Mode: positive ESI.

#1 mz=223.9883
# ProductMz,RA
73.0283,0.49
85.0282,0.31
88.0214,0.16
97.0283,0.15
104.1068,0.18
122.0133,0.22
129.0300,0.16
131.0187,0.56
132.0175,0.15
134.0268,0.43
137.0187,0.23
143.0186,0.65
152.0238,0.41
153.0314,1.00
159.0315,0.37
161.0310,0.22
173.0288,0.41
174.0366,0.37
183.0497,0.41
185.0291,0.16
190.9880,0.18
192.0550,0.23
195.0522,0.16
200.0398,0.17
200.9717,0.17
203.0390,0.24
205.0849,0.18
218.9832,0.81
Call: Likely inorganic or metal-containing ion. A better scan would help confirm this. (p = 0.75). Observed at 15 s.

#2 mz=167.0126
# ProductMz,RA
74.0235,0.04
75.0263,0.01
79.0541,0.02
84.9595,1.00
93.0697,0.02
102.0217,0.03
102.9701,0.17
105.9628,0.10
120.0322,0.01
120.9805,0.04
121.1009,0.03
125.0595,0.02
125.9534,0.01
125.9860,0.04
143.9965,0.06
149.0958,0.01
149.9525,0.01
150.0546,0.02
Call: Likely inorganic or metal-containing ion. (p = 0.80). Observed at 15 s.

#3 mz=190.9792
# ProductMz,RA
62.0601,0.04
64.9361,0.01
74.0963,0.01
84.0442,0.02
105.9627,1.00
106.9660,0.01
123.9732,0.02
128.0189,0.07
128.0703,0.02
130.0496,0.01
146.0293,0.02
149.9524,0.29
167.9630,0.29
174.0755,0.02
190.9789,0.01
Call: Likely inorganic or metal-containing ion. (p = 0.80). Observed at 15 s.

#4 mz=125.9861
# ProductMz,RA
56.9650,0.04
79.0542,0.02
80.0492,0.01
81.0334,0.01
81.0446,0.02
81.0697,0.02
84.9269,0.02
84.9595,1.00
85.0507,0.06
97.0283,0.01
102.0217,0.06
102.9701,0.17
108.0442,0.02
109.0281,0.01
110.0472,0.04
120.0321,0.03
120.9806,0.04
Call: Probably not a sample metabolite as such: calcium adduct ion, CaC3H4NO2+. (p = 0.65). Observed at 15 s.

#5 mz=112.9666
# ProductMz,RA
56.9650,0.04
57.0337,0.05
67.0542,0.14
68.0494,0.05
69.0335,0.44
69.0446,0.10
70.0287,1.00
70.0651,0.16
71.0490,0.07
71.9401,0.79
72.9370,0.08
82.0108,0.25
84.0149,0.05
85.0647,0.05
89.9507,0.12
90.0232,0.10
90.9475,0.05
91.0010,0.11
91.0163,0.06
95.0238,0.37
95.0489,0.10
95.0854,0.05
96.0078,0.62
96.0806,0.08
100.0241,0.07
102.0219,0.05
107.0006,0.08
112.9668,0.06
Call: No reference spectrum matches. Formula: undetermined. Observed at 15 s.

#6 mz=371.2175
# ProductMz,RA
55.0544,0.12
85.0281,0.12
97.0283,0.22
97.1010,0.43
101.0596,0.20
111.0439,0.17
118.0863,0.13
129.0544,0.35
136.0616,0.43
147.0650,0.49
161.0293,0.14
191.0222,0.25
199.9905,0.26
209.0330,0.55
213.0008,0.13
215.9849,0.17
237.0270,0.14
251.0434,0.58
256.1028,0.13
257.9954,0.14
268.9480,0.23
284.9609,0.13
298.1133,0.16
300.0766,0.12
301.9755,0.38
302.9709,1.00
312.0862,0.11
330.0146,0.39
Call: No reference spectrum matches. Formula: undetermined. By mass alone: 147.0650 C6H11O4+, 136.0616 C5H6N5+, 129.0544 C6H9O3+, 118.0863 C5H12NO2+, 111.0439 C6H7O2+, 101.0596 C5H9O2+, 97.1010 C7H13+, 97.0283 C5H5O2+, 85.0281 C4H5O2+, 55.0544 C4H7+. Observed at 16 s.

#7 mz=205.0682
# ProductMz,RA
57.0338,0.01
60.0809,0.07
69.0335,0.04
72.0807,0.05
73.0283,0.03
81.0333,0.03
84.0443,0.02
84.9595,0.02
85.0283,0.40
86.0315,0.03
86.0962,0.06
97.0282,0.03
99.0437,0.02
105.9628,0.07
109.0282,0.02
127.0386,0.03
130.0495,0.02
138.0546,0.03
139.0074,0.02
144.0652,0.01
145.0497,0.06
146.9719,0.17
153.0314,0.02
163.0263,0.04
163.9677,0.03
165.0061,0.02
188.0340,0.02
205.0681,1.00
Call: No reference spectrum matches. Formula: undetermined. By mass alone: 138.0546 C7H8NO2+, 81.0333 C5H5O+, 69.0335 C4H5O+. Observed at 16 s.

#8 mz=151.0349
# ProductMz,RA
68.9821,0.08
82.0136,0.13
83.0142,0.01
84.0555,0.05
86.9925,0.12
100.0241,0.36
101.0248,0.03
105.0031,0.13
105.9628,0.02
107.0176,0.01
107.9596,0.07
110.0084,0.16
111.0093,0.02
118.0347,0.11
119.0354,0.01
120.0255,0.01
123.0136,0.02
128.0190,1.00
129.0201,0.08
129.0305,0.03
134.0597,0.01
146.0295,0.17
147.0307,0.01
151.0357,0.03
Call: Probably not a sample metabolite as such: magnesium adduct ion, MgC5H7N2O2+. (p = 0.79). Observed at 16 s.

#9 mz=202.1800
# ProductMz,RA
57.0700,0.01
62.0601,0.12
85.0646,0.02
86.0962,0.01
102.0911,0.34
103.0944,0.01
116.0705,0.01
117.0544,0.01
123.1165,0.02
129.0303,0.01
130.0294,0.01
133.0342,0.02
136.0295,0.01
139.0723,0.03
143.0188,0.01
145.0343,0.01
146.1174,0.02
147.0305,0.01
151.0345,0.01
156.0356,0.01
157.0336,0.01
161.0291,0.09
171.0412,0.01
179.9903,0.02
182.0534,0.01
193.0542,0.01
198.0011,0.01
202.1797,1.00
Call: Composition C11H24NO2+; not identified further. A better scan would help confirm this. (p = 0.94). Observed at 16 s.
Chance of each structure for C11H23NO2 [M+H]+: 4-Hydroxy-1-(2-hydroxyethyl)-2,2,6,6-tetramethylpiperidine, CC1(C)CC(O)CC(C)(C)N1CCO (0.29); something else (0.71)
Peak assignments: 62.0601 = C2H8NO+; 85.0646 = C5H9O+; 86.0962 = C5H12N+; 102.0911 = C5H12NO+; 123.1165 = C9H15+; 146.1174 = C7H16NO2+; 202.1797 = C11H24NO2+ (precursor)

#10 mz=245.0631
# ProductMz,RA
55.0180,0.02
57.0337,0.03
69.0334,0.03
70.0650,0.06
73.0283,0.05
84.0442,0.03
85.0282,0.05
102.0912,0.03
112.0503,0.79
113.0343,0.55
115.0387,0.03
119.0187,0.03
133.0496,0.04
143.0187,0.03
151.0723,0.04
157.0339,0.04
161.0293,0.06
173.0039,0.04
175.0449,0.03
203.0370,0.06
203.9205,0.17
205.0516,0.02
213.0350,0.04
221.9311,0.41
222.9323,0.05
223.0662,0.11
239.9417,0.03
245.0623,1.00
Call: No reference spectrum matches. Formula: undetermined. By mass alone: 113.0343 C4H5N2O2+, 112.0503 C4H6N3O+, 85.0282 C4H5O2+, 73.0283 C3H5O2+, 70.0650 C4H8N+. Observed at 17 s.

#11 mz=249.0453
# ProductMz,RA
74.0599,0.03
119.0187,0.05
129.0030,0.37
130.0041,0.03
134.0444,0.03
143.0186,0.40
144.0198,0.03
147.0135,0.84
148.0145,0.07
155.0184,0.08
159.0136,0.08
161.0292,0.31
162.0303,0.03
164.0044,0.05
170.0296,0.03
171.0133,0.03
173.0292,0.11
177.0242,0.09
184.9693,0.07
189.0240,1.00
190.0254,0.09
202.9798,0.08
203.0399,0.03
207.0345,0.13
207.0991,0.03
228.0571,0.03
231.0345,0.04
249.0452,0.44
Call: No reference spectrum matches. Formula: undetermined. Precursor loses C2H2O to 207.0345, C2H4O2 to 189.0240. Observed at 17 s.

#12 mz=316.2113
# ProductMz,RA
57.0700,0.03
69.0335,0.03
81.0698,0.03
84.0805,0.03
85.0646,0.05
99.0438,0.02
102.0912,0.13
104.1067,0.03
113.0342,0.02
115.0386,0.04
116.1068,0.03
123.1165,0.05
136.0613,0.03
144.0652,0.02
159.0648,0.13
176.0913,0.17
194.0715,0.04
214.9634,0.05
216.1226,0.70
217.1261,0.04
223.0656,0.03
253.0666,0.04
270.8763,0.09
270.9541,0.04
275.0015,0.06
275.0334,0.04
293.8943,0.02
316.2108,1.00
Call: Tentatively COC(=O)CCC(=O)OCCN1C(C)(C)CC(O)CC1(C)C (C16H29NO5, [M+H]+). (p = 0.61). Observed at 17 s.
Chance of each structure for C16H29NO5 [M+H]+: COC(=O)CCC(=O)OCCN1C(C)(C)CC(O)CC1(C)C (0.61); C=C(CC(=O)OC)OOCCN1C(C)(C)CC(O)CC1(C)C (0.06); COC(=O)CCC(=O)OCCN1C(C)(C)CCC(O)C1(C)C (0.03); something else (0.30)
Peak assignments: 69.0335 = C4H5O+; 81.0698 = C6H9+; 84.0805 = C5H10N+; 85.0646 = C5H9O+; 102.0912 = C5H12NO+; 115.0386 = C5H7O3+; 116.1068 = C6H14NO+; 123.1165 = C9H15+; 159.0648 = C7H11O4+; 176.0913 = C7H14NO4+; 216.1226 = C10H18NO4+; 316.2108 = C16H30NO5+ (precursor)

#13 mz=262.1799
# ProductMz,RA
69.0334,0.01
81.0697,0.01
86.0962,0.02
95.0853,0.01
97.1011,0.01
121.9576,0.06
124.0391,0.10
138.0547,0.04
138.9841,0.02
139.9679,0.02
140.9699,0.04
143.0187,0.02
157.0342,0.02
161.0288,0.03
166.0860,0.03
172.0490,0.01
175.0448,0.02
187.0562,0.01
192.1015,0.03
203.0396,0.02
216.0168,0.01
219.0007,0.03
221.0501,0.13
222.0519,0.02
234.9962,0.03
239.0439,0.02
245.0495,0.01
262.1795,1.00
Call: Composition C16H24NO2+; not identified further. A better scan would help confirm this. Observed at 18 s.

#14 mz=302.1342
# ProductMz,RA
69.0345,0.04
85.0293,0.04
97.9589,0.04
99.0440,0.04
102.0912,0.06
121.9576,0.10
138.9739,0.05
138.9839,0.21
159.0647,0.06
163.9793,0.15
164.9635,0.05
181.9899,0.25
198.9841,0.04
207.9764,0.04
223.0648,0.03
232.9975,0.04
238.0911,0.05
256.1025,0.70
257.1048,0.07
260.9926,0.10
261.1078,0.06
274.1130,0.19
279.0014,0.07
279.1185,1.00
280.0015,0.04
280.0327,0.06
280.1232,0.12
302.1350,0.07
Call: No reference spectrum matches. Formula: undetermined. By mass alone: 159.0647 C7H11O4+, 102.0912 C5H12NO+. Observed at 18 s.

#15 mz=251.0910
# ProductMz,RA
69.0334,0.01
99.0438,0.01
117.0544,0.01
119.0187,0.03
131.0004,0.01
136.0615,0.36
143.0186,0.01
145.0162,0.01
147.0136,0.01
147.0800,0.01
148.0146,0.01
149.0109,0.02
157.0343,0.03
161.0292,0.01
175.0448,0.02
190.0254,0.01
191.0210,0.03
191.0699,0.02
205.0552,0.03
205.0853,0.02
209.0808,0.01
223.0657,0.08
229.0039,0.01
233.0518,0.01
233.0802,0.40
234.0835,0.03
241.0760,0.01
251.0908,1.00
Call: Composition C13H15O5+; not identified further. A better scan would help confirm this. Observed at 19 s.

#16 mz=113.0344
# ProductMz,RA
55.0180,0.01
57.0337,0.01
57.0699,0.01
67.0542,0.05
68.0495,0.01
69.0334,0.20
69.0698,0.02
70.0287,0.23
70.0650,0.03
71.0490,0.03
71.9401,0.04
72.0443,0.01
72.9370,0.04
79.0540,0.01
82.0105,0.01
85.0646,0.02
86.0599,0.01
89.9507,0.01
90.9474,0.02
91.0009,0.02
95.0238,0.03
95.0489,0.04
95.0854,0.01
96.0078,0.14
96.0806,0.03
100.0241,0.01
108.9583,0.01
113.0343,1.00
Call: Composition C4H5N2O2+; not identified further. A better scan would help confirm this. Observed at 19 s.

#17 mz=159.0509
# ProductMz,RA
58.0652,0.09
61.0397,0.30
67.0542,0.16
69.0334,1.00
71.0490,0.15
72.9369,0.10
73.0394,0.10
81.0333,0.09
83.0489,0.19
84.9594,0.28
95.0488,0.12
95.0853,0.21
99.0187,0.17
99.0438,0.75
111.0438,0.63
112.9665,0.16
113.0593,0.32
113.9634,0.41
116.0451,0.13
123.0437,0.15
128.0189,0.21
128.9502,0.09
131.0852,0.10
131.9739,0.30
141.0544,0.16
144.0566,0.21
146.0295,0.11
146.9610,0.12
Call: C4H7N4O3+; most likely C4H6N4O3 as [M+H]+. No structure assigned. Observed at 20 s.

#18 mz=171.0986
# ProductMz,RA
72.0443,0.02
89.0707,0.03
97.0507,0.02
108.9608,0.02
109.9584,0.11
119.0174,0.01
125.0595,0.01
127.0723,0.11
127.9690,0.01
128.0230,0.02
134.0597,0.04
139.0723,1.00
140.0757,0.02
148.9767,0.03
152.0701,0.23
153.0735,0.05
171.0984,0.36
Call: Likely 2-N-(methoxymethyl)-1,3,5-triazine-2,4,6-triamine, COCNc1nc(N)nc(N)n1 (C5H10N6O, [M+H]+). Likely class: Triazines. (p = 0.73). Observed at 20 s.
Chance of each structure for C5H10N6O [M+H]+: 2-N-(methoxymethyl)-1,3,5-triazine-2,4,6-triamine, COCNc1nc(N)nc(N)n1 (0.73); something else (0.27)

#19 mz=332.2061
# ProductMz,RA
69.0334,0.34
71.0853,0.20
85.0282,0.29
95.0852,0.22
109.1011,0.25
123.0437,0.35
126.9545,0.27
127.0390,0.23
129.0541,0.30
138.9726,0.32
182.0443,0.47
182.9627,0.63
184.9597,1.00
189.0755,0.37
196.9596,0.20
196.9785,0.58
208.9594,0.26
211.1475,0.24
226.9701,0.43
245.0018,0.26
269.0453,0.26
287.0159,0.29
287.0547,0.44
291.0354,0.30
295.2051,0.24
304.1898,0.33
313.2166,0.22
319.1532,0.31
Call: Best ion formula, uncertain: C16H30NO6+. A better scan would help confirm this. Observed at 21 s.

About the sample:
Sample origin: Alternaria
Instrument: Q Exactive
Preparation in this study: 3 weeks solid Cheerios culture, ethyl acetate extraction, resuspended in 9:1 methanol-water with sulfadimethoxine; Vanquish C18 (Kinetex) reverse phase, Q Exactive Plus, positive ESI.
Material: fungal culture extract
Method: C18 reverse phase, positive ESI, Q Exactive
Extract: ethyl acetate
Time: 3 weeks
Title: Chemical and Genetic Fungal Diversity
MassIVE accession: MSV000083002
